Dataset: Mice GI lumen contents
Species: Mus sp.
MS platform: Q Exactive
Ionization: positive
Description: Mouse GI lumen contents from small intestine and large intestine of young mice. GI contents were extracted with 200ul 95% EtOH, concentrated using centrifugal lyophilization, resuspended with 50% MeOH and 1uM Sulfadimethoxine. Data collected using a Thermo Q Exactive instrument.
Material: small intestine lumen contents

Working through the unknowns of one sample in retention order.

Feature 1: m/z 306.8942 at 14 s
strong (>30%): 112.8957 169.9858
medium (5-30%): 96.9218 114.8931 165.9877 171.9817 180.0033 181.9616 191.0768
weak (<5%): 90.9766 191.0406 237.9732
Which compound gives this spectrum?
Likely inorganic or metal-containing ion. (p = 0.65)

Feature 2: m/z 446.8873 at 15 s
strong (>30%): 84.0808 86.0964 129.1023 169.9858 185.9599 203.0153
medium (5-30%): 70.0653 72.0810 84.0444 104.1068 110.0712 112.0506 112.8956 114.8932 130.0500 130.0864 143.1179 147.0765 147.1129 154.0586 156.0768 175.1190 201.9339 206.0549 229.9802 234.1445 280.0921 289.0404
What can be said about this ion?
Likely inorganic or metal-containing ion. This scan alone may not settle the call. (p = 0.78)

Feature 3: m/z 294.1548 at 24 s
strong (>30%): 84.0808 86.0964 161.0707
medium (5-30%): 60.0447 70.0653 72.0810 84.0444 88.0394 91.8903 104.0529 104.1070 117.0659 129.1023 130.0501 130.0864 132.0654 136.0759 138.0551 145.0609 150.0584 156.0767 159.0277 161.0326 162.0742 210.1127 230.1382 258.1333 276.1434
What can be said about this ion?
Tentative composition C12H24NO7+. (p = 0.65).
Assigned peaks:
  276.1434 = C12H22NO6+ (loss of H2O)
  258.1333 = C12H20NO5+ (loss of 2 H2O)
  230.1382 = C11H20NO4+ (loss of CH2O2 + H2O)
  210.1127 = C11H16NO3+ (loss of CH8O4)
  138.0551 = C7H8NO2+
  136.0759 = C8H10NO+
  132.0654 = C5H10NO3+
  130.0864 = C6H12NO2+
  130.0501 = C5H8NO3+
  104.1070 = C5H14NO+
  88.0394 = C3H6NO2+
  86.0964 = C5H12N+
  84.0808 = C5H10N+
  84.0444 = C4H6NO+
  72.0810 = C4H10N+
  70.0653 = C4H8N+
  60.0447 = C2H6NO+

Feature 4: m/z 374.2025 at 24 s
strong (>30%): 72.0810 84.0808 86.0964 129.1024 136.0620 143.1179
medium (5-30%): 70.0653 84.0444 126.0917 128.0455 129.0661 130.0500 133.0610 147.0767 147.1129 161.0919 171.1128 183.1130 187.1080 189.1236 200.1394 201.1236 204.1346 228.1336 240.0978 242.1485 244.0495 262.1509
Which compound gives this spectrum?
Tentative composition C15H28N5O6+. The call may need more than this one scan. (p = 0.71).
Assigned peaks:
  262.1509 = C9H20N5O4+
  240.0978 = C10H14N3O4+
  228.1336 = C10H18N3O3+
  204.1346 = C8H18N3O3+
  201.1236 = C9H17N2O3+
  200.1394 = C9H18N3O2+
  189.1236 = C8H17N2O3+
  187.1080 = C8H15N2O3+
  183.1130 = C9H15N2O2+
  171.1128 = C8H15N2O2+
  161.0919 = C6H13N2O3+
  147.1129 = C6H15N2O2+
  147.0767 = C5H11N2O3+
  143.1179 = C7H15N2O+
  136.0620 = C5H6N5+
  133.0610 = C4H9N2O3+
  130.0500 = C5H8NO3+
  129.1024 = C6H13N2O+
  129.0661 = C5H9N2O2+
  128.0455 = C4H6N3O2+
  126.0917 = C7H12NO+
  86.0964 = C5H12N+
  84.0808 = C5H10N+
  84.0444 = C4H6NO+
  72.0810 = C4H10N+
  70.0653 = C4H8N+

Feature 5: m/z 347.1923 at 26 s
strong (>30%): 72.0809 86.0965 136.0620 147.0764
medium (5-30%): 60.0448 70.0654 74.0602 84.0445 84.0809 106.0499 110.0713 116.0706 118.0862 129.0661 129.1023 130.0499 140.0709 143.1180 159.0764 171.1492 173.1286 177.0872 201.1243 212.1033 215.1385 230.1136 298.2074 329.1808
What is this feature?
Ion formula C14H27N4O6+; adduct and structure open. (p = 0.96).
Assigned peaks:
  329.1808 = C14H25N4O5+ (loss of H2O)
  230.1136 = C9H16N3O4+
  215.1385 = C10H19N2O3+
  212.1033 = C9H14N3O3+
  201.1243 = C9H17N2O3+
  177.0872 = C6H13N2O4+
  173.1286 = C8H17N2O2+
  171.1492 = C9H19N2O+
  159.0764 = C6H11N2O3+
  147.0764 = C5H11N2O3+
  143.1180 = C7H15N2O+
  140.0709 = C7H10NO2+
  130.0499 = C5H8NO3+
  129.1023 = C6H13N2O+
  129.0661 = C5H9N2O2+
  118.0862 = C5H12NO2+
  116.0706 = C5H10NO2+
  110.0713 = C5H8N3+
  106.0499 = C3H8NO3+
  86.0965 = C5H12N+
  84.0809 = C5H10N+
  84.0445 = C4H6NO+
  74.0602 = C3H8NO+
  72.0809 = C4H10N+
  70.0654 = C4H8N+
  60.0448 = C2H6NO+

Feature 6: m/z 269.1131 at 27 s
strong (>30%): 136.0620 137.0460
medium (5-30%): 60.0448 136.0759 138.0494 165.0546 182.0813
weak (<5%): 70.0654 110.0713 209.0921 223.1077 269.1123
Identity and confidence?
Tentative composition C12H17N2O5+.

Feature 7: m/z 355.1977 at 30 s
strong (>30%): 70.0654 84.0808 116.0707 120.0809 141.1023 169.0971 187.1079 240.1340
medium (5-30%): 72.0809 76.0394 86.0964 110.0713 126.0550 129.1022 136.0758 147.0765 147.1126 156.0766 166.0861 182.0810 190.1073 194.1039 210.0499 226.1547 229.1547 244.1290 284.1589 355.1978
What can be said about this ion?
Tentatively CC(N)C(=O)N1CCCC1C(=O)NC(C)C(=O)N1CCCC1C(=O)O or a related isomer (C16H26N4O5, [M+H]+). Class: Polypeptides. (p = 0.58).
Assigned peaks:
  355.1978 = C16H27N4O5+ (precursor)
  244.1290 = C10H18N3O4+
  240.1340 = C11H18N3O3+
  229.1547 = C11H21N2O3+
  226.1547 = C11H20N3O2+
  190.1073 = C8H16NO4+
  187.1079 = C8H15N2O3+
  182.0810 = C9H12NO3+
  169.0971 = C8H13N2O2+
  166.0861 = C9H12NO2+
  156.0766 = C6H10N3O2+
  147.1126 = C6H15N2O2+
  147.0765 = C5H11N2O3+
  141.1023 = C7H13N2O+
  136.0758 = C8H10NO+
  129.1022 = C6H13N2O+
  126.0550 = C6H8NO2+
  120.0809 = C8H10N+
  116.0707 = C5H10NO2+
  110.0713 = C5H8N3+
  86.0964 = C5H12N+
  84.0808 = C5H10N+
  76.0394 = C2H6NO2+
  72.0809 = C4H10N+
  70.0654 = C4H8N+
Possible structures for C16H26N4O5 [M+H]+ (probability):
  CC(N)C(=O)N1CCCC1C(=O)NC(C)C(=O)N1CCCC1C(=O)O (0.58)
  something else (0.42)

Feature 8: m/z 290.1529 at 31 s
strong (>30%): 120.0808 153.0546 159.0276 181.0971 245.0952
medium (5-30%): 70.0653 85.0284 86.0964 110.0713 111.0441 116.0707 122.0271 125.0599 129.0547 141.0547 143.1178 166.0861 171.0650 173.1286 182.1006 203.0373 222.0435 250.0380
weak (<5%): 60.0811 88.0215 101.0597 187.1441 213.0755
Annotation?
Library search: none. Formula: undetermined. Precursor loses C2H7N to 245.0952. By mass alone: 173.1286 C8H17N2O2+, 143.1178 C7H15N2O+, 141.0547 C7H9O3+, 129.0547 C6H9O3+, 125.0599 C7H9O2+, 120.0808 C8H10N+, 116.0707 C5H10NO2+, 111.0441 C6H7O2+, 110.0713 C5H8N3+, 86.0964 C5H12N+, 85.0284 C4H5O2+, 70.0653 C4H8N+.

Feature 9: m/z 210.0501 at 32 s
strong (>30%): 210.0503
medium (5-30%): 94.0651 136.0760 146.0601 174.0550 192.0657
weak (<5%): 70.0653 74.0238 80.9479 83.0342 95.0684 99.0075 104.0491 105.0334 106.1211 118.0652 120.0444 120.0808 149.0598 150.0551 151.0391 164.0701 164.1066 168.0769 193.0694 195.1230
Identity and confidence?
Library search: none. Formula: undetermined. By mass alone: 99.0075 C4H3O3+, 74.0238 C2H4NO2+.

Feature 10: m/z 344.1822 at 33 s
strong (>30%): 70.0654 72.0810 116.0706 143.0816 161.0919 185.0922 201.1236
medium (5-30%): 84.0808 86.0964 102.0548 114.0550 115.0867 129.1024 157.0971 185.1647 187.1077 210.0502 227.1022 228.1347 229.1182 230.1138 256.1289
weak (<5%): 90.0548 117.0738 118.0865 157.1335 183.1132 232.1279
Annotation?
Tentatively Glu-Val-Pro, CC(C)C(NC(=O)C(N)CCC(=O)O)C(=O)N1CCCC1C(=O)O or a related isomer (C15H25N3O6, [M+H]+). (p = 0.68).
Assigned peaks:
  256.1289 = C11H18N3O4+ (loss of C4H8O2)
  230.1138 = C9H16N3O4+
  229.1182 = C10H17N2O4+
  228.1347 = C10H18N3O3+
  227.1022 = C10H15N2O4+
  201.1236 = C9H17N2O3+
  187.1077 = C8H15N2O3+
  185.1647 = C10H21N2O+
  185.0922 = C8H13N2O3+
  183.1132 = C9H15N2O2+
  161.0919 = C6H13N2O3+
  157.1335 = C8H17N2O+
  157.0971 = C7H13N2O2+
  143.0816 = C6H11N2O2+
  129.1024 = C6H13N2O+
  118.0865 = C5H12NO2+
  116.0706 = C5H10NO2+
  115.0867 = C5H11N2O+
  114.0550 = C5H8NO2+
  102.0548 = C4H8NO2+
  90.0548 = C3H8NO2+
  86.0964 = C5H12N+
  84.0808 = C5H10N+
  72.0810 = C4H10N+
  70.0654 = C4H8N+
Possible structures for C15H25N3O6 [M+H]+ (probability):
  Glu-Val-Pro, CC(C)C(NC(=O)C(N)CCC(=O)O)C(=O)N1CCCC1C(=O)O (0.68)
  Glu-Pro-Val, CC(C)C(NC(=O)C1CCCN1C(=O)C(N)CCC(=O)O)C(=O)O (0.04)
  something else (0.28)

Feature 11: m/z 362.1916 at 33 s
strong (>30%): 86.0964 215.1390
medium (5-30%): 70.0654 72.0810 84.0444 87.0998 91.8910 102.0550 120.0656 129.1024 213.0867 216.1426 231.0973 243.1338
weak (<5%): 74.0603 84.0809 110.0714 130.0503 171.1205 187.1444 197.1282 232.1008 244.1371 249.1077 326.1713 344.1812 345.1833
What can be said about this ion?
Tentatively Leu-Thr-Glu, CC(C)CC(N)C(=O)NC(C(=O)NC(CCC(=O)O)C(=O)O)C(C)O or a related isomer (C15H27N3O7, [M+H]+). Class: Polypeptides. (p = 0.51).
Assigned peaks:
  344.1812 = C15H26N3O6+ (loss of H2O)
  243.1338 = C11H19N2O4+
  231.0973 = C9H15N2O5+
  215.1390 = C10H19N2O3+
  213.0867 = C9H13N2O4+
  187.1444 = C9H19N2O2+
  129.1024 = C6H13N2O+
  120.0656 = C4H10NO3+
  102.0550 = C4H8NO2+
  86.0964 = C5H12N+
  84.0444 = C4H6NO+
  74.0603 = C3H8NO+
  72.0810 = C4H10N+
  70.0654 = C4H8N+
Possible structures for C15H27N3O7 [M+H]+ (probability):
  Leu-Glu-Thr, CC(C)CC(N)C(=O)NC(CCC(=O)O)C(=O)NC(C(=O)O)C(C)O (0.09)
  Ile-Glu-Thr, CCC(C)C(N)C(=O)NC(CCC(=O)O)C(=O)NC(C(=O)O)C(C)O (0.05)
  Leu-Thr-Glu, CC(C)CC(N)C(=O)NC(C(=O)NC(CCC(=O)O)C(=O)O)C(C)O (0.04)
  something else (0.82)

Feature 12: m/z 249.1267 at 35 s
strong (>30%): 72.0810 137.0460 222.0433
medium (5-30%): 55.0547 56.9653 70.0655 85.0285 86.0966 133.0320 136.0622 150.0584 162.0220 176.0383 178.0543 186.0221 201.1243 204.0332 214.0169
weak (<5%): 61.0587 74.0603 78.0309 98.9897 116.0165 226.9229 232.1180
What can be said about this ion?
Likely formula C10H20N2O3S ([M+H]+, ion C10H21N2O3S+). Class: Carboxylic acids and derivatives. (p = 0.98).
Assigned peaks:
  201.1243 = C9H17N2O3+ (loss of CH4S)
  176.0383 = C6H10NO3S+ (loss of C4H11N)
  162.0220 = C5H8NO3S+ (loss of C5H13N)
  150.0584 = C5H12NO2S+ (loss of C5H9NO)
  136.0622 = C7H8N2O+•
  133.0320 = C5H9O2S+
  116.0165 = C4H6NOS+
  98.9897 = C4H3OS+
  86.0966 = C5H12N+
  85.0285 = C4H5O2+
  72.0810 = C4H10N+
  70.0655 = C4H8N+
  55.0547 = C4H7+
Possible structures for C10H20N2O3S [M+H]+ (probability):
  CSCCC(NC(=O)C(N)C(C)C)C(=O)O (0.29)
  something else (0.71)

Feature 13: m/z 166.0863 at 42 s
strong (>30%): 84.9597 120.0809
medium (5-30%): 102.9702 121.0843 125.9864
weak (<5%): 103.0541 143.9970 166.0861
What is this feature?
Likely Phenylalanine, NC(Cc1ccccc1)C(=O)O (C9H11NO2, [M+H]+). Some main peaks are unassigned, so the spectrum may be mixed.

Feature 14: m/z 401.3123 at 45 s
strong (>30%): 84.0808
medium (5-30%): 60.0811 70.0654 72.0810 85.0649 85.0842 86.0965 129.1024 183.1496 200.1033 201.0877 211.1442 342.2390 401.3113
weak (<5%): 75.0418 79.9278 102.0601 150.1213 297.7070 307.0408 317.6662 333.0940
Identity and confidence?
Tentative composition C20H41N4O4+. (p = 0.74).
Assigned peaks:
  401.3113 = C20H41N4O4+ (precursor)
  342.2390 = C17H32N3O4+ (loss of C3H9N)
  211.1442 = C11H19N2O2+
  201.0877 = C8H13N2O4+
  200.1033 = C8H14N3O3+
  183.1496 = C10H19N2O+
  129.1024 = C6H13N2O+
  86.0965 = C5H12N+
  85.0649 = C5H9O+
  84.0808 = C5H10N+
  72.0810 = C4H10N+
  70.0654 = C4H8N+
  60.0811 = C3H10N+

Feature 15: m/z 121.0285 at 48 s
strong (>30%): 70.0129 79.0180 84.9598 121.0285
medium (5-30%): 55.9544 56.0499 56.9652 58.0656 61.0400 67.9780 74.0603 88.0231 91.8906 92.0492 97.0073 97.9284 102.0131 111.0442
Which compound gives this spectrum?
Ion formula C7H5O2+; adduct and structure open.
